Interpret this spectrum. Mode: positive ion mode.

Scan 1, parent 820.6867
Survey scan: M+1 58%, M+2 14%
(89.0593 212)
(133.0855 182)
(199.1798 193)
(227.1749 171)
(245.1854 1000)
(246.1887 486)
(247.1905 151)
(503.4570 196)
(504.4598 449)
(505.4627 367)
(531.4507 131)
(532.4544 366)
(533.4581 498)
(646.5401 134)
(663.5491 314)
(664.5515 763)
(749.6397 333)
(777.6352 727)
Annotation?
Fragments with one fitting formula: 89.0593 C4H9O2+. Formula: undetermined. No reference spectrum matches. Retention time: 6.5 min. Energy setting: 35.

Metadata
Organism or sample type: Homo sapiens
Acquired on: Obitrap ID-X Tribrid
Time: 219 days post-mortem
Clinical group: deceased body donor
Material: tibial bone
Decomposition stage: Skeletonised
Method: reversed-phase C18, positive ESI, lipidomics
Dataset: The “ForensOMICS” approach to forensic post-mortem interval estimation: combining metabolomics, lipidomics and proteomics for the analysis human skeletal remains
